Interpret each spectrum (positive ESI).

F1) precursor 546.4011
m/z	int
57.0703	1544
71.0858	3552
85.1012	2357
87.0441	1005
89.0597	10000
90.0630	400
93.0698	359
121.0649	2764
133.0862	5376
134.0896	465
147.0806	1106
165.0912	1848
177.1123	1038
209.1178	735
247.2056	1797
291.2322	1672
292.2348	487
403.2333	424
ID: [M+NH4]+ of C29H52O8; a weak lead is CCCCCCCCCc1ccc(OCCOCCOCCOCCOCCOCCOCCO)cc1 or something close to it. Class: Benzene and substituted derivatives. tR 352 s.
Chance of each structure for C29H52O8 [M+NH4]+: CCCCCCCCCc1ccc(OCCOCCOCCOCCOCCOCCOCCO)cc1, p=0.22 | CCCCCCC(C)(C)c1ccc(OCCOCCOCCOCCOCCOCCOCCO)cc1, p=0.18 | other, p=0.60
Fragment ions: m/z 57.0703 C4H9+ | m/z 71.0858 C5H11+ | m/z 85.1012 C6H13+ | m/z 87.0441 C4H7O2+ | m/z 121.0649 C8H9O+ | m/z 147.0806 C10H11O+ | m/z 165.0912 C10H13O2+ | m/z 209.1178 C12H17O3+ | m/z 247.2056 C17H27O+ | m/z 291.2322 C19H31O2+ | m/z 403.2333 C20H35O8+ loss of C9H21N

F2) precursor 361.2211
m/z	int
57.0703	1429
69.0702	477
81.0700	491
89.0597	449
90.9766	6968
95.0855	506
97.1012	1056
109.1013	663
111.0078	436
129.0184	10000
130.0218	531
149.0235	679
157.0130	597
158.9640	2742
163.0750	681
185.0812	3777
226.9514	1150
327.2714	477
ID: Ion formula probably C18H33O7+. Another ion of the same compound would help confirm this. tR 348 s.
Fragment ions: m/z 57.0703 C4H9+ | m/z 69.0702 C5H9+ | m/z 81.0700 C6H9+ | m/z 89.0597 C4H9O2+ | m/z 95.0855 C7H11+ | m/z 97.1012 C7H13+ | m/z 109.1013 C8H13+ | m/z 111.0078 C5H3O3+ | m/z 129.0184 C5H5O4+ | m/z 149.0235 C8H5O3+ | m/z 157.0130 C6H5O5+ | m/z 163.0750 C10H11O2+ loss of C8H22O5 | m/z 185.0812 C9H13O4+ loss of C9H20O3

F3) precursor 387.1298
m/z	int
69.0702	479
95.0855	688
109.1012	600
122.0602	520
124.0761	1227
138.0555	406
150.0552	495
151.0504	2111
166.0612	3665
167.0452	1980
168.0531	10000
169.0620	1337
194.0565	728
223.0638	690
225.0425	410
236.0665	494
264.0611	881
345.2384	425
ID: [M+H]+ of C18H18N4O6; a weak lead is COc1ccc(N=NC(C(C)=O)C(=O)Nc2ccccc2OC)c([N+](=O)[O-])c1 or something close to it. tR 352 s.
Chance of each structure for C18H18N4O6 [M+H]+: COc1ccc(N=NC(C(C)=O)C(=O)Nc2ccccc2OC)c([N+](=O)[O-])c1, p=0.33 | COc1cc([N+](=O)[O-])ccc1N=NC(C(C)=O)C(=O)Nc1ccccc1OC, p=0.23 | other, p=0.44
Fragment ions: m/z 69.0702 C5H9+ | m/z 95.0855 C7H11+ | m/z 109.1012 C8H13+ | m/z 122.0602 C7H8NO+ | m/z 124.0761 C7H10NO+ | m/z 138.0555 C7H8NO2+ | m/z 150.0552 C8H8NO2+ | m/z 151.0504 C7H7N2O2+ | m/z 166.0612 C7H8N3O2+ | m/z 167.0452 C7H7N2O3+ | m/z 168.0531 C7H8N2O3+• | m/z 194.0565 C8H8N3O3+ loss of C10H11NO3 | m/z 236.0665 C10H10N3O4+ loss of C8H9NO2 | m/z 264.0611 C11H10N3O5+ loss of C7H9NO

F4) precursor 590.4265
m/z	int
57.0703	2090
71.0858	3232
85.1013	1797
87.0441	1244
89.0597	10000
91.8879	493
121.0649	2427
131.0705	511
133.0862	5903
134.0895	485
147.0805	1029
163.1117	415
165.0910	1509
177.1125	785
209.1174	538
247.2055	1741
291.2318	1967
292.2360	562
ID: [M+NH4]+ of C31H56O9; a weak lead is CCCCCCCCCc1ccc(OCCOCCOCCOCCOCCOCCOCCOCCO)cc1 or something close to it. Class: Phenol ethers. tR 349 s.
Chance of each structure for C31H56O9 [M+NH4]+: CCCCCCCCCc1ccc(OCCOCCOCCOCCOCCOCCOCCOCCO)cc1, p=0.42 | CCCCCCC(C)(C)c1ccc(OCCOCCOCCOCCOCCOCCOCCOCCO)cc1, p=0.07 | CCC(C)CCC(CC)c1ccc(OCCOCCOCCOCCOCCOCCOCCOCCO)cc1, p=0.03 | other, p=0.48
Fragment ions: m/z 57.0703 C4H9+ | m/z 71.0858 C5H11+ | m/z 85.1013 C6H13+ | m/z 87.0441 C4H7O2+ | m/z 121.0649 C8H9O+ | m/z 131.0705 C6H11O3+ | m/z 147.0805 C10H11O+ | m/z 163.1117 C11H15O+ | m/z 165.0910 C10H13O2+ | m/z 209.1174 C12H17O3+ | m/z 247.2055 C17H27O+ | m/z 291.2318 C19H31O2+

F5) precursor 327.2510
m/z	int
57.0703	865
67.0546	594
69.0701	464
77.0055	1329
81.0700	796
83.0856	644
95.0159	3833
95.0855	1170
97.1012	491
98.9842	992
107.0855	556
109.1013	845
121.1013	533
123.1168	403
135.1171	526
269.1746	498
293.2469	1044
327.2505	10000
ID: The ion is C17H36NaO4+. Class: Organooxygen compounds. Another ion of the same compound would help confirm this. tR 345 s.
Fragment ions: m/z 57.0703 C4H9+ | m/z 67.0546 C5H7+ | m/z 69.0701 C5H9+ | m/z 81.0700 C6H9+ | m/z 83.0856 C6H11+ | m/z 95.0855 C7H11+ | m/z 97.1012 C7H13+ | m/z 107.0855 C8H11+ | m/z 109.1013 C8H13+ | m/z 121.1013 C9H13+ | m/z 123.1168 C9H15+ | m/z 135.1171 C10H15+ loss of C7H21NaO4 | m/z 327.2505 C17H36NaO4+ precursor

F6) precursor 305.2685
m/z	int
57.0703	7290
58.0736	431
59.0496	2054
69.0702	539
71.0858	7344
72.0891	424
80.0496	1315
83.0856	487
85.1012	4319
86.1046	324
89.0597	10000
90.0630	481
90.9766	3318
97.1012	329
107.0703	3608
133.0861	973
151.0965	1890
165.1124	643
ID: [M+H]+ of C17H36O4; a weak lead is 2-[2-(2-undecoxyethoxy)ethoxy]ethanol, CCCCCCCCCCCOCCOCCOCCO or something close to it. tR 344 s.
Chance of each structure for C17H36O4 [M+H]+: 2-[2-(2-undecoxyethoxy)ethoxy]ethanol, CCCCCCCCCCCOCCOCCOCCO, p=0.68 | 2-[2-[2-(2-methyldecoxy)ethoxy]ethoxy]ethanol, CCCCCCCCC(C)COCCOCCOCCO, p=0.04 | other, p=0.28
Fragment ions: m/z 57.0703 C4H9+ | m/z 59.0496 C3H7O+ | m/z 69.0702 C5H9+ | m/z 71.0858 C5H11+ | m/z 83.0856 C6H11+ | m/z 85.1012 C6H13+ | m/z 107.0703 C4H11O3+ loss of C13H26O | m/z 151.0965 C6H15O4+ loss of C11H22 | m/z 165.1124 C7H17O4+ loss of C10H20

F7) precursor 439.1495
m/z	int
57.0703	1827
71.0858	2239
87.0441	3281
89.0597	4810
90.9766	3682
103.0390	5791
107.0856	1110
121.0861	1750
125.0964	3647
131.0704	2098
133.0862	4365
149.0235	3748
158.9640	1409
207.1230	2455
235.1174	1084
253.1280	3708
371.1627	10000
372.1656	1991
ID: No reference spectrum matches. No formula scored well. Low-mass fragments fit 133.0862 C6H13O3+, 131.0704 C6H11O3+, 125.0964 C8H13O+, 121.0861 C5H13O3+, 107.0856 C8H11+, 103.0390 C4H7O3+, 89.0597 C4H9O2+, 87.0441 C4H7O2+, 71.0858 C5H11+, 57.0703 C4H9+. Possible markers: 133.0862 (polyethylene glycol unit), 89.0597 (polyethylene glycol unit). tR 357 s.

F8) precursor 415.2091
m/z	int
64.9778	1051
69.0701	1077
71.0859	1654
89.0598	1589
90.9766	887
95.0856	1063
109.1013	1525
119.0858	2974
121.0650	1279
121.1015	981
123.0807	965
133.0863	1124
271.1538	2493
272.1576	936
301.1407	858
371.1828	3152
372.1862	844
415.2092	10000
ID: Ion formula probably C22H32NaO6+. tR 348 s.
Fragment ions: m/z 69.0701 C5H9+ | m/z 71.0859 C5H11+ | m/z 95.0856 C7H11+ | m/z 109.1013 C8H13+ | m/z 119.0858 C9H11+ | m/z 121.0650 C8H9O+ | m/z 121.1015 C9H13+ | m/z 123.0807 C8H11O+ | m/z 271.1538 C14H23O5+ loss of C8H9NaO | m/z 301.1407 C16H22NaO4+ loss of C6H10O2 | m/z 371.1828 C20H28NaO5+ loss of C2H4O | m/z 415.2092 C22H32NaO6+ precursor

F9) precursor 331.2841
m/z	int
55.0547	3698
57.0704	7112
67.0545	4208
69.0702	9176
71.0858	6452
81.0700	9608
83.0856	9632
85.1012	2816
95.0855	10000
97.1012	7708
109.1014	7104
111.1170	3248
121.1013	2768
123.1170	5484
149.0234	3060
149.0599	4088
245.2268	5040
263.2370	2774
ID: [M+H]+ of C19H38O4; a weak lead is methyl 10,18-dihydroxyoctadecanoate, COC(=O)CCCCCCCCC(O)CCCCCCCCO or something close to it. Class: Fatty Acyls. tR 355 s.
Chance of each structure for C19H38O4 [M+H]+: methyl 9,18-dihydroxyoctadecanoate, COC(=O)CCCCCCCC(O)CCCCCCCCCO, p=0.18 | methyl 10,18-dihydroxyoctadecanoate, COC(=O)CCCCCCCCC(O)CCCCCCCCO, p=0.16 | methyl 9,10-dihydroxyoctadecanoate, CCCCCCCCC(O)C(O)CCCCCCCC(=O)OC, p=0.04 | other, p=0.62
Fragment ions: m/z 55.0547 C4H7+ | m/z 57.0704 C4H9+ | m/z 67.0545 C5H7+ | m/z 69.0702 C5H9+ | m/z 71.0858 C5H11+ | m/z 81.0700 C6H9+ | m/z 83.0856 C6H11+ | m/z 85.1012 C6H13+ | m/z 95.0855 C7H11+ | m/z 97.1012 C7H13+ | m/z 109.1014 C8H13+ | m/z 111.1170 C8H15+ | m/z 121.1013 C9H13+ | m/z 123.1170 C9H15+ | m/z 245.2268 C18H29+ loss of CH10O4 | m/z 263.2370 C18H31O+ loss of CH8O3

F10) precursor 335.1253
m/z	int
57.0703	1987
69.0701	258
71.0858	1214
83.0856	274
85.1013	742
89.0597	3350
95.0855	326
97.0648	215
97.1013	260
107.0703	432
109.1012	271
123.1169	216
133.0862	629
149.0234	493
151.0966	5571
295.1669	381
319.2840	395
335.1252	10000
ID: The ion is C19H20NaO4+. Class: Benzene and substituted derivatives. Another ion of the same compound would help confirm this. tR 343 s.
Fragment ions: m/z 57.0703 C4H9+ | m/z 69.0701 C5H9+ | m/z 71.0858 C5H11+ | m/z 83.0856 C6H11+ | m/z 85.1013 C6H13+ | m/z 95.0855 C7H11+ | m/z 97.1013 C7H13+ | m/z 107.0703 C4H11O3+ | m/z 109.1012 C8H13+ | m/z 149.0234 C8H5O3+ loss of C11H15NaO | m/z 335.1252 C19H20NaO4+ precursor

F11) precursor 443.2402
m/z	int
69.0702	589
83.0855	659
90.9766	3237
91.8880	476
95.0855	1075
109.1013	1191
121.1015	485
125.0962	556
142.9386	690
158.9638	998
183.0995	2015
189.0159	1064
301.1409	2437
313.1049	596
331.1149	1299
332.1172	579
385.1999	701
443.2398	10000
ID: Likely formula C24H36O6 ([M+Na]+, ion C24H36NaO6+). Class: Benzene and substituted derivatives. tR 353 s.
Fragment ions: m/z 69.0702 C5H9+ | m/z 83.0855 C6H11+ | m/z 95.0855 C7H11+ | m/z 109.1013 C8H13+ | m/z 121.1015 C9H13+ | m/z 125.0962 C8H13O+ | m/z 183.0995 C8H16NaO3+ | m/z 189.0159 C8H6NaO4+ | m/z 301.1409 C16H22NaO4+ loss of C8H14O2 | m/z 313.1049 C16H18NaO5+ loss of C8H18O | m/z 331.1149 C16H20NaO6+ loss of C8H16 | m/z 385.1999 C21H30NaO5+ loss of C3H6O | m/z 443.2398 C24H36NaO6+ precursor

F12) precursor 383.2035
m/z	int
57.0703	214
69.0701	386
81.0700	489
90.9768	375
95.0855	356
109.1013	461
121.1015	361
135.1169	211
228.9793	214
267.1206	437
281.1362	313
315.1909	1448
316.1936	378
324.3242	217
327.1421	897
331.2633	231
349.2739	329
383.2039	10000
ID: Ion formula probably C18H32NaO7+. Class: Carboxylic acids and derivatives. This scan alone may not settle the call. tR 347 s.
Fragment ions: m/z 57.0703 C4H9+ | m/z 69.0701 C5H9+ | m/z 81.0700 C6H9+ | m/z 95.0855 C7H11+ | m/z 109.1013 C8H13+ | m/z 121.1015 C9H13+ | m/z 135.1169 C10H15+ | m/z 267.1206 C12H20NaO5+ loss of C6H12O2 | m/z 281.1362 C13H22NaO5+ loss of C5H10O2 | m/z 327.1421 C14H24NaO7+ loss of C4H8 | m/z 383.2039 C18H32NaO7+ precursor

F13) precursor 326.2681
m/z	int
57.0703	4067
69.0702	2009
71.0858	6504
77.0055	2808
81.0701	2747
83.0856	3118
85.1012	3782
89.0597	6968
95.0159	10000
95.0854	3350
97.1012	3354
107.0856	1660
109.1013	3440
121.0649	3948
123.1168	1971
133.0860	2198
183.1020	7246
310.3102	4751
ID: Likely formula C19H32O3 ([M+NH4]+, ion C19H36NO3+). tR 357 s.
Fragment ions: m/z 57.0703 C4H9+ | m/z 69.0702 C5H9+ | m/z 71.0858 C5H11+ | m/z 81.0701 C6H9+ | m/z 83.0856 C6H11+ | m/z 85.1012 C6H13+ | m/z 95.0854 C7H11+ | m/z 97.1012 C7H13+ | m/z 107.0856 C8H11+ | m/z 109.1013 C8H13+ | m/z 121.0649 C8H9O+ | m/z 123.1168 C9H15+ | m/z 183.1020 C10H15O3+ loss of C9H21N

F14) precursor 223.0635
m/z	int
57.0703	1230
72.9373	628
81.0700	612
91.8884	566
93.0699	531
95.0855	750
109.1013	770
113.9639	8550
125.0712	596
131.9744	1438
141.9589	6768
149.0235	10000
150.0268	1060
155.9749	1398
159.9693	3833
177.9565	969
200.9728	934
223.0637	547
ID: Likely inorganic or metal-containing ion. tR 349 s.

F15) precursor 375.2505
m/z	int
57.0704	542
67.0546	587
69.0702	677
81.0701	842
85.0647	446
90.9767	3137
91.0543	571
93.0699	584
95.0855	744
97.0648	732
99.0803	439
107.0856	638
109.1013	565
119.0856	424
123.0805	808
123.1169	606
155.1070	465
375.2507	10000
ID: The ion is C21H36NaO4+. Another ion of the same compound would help confirm this. tR 356 s.
Fragment ions: m/z 57.0704 C4H9+ | m/z 67.0546 C5H7+ | m/z 69.0702 C5H9+ | m/z 81.0701 C6H9+ | m/z 85.0647 C5H9O+ | m/z 91.0543 C7H7+ | m/z 93.0699 C7H9+ | m/z 95.0855 C7H11+ | m/z 97.0648 C6H9O+ | m/z 99.0803 C6H11O+ | m/z 107.0856 C8H11+ | m/z 109.1013 C8H13+ | m/z 119.0856 C9H11+ | m/z 123.0805 C8H11O+ | m/z 123.1169 C9H15+ | m/z 155.1070 C9H15O2+ | m/z 375.2507 C21H36NaO4+ precursor

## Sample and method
Instrument: Q Exactive
Run details: run type: blank
Study: Schizophrenia and aging study
Repository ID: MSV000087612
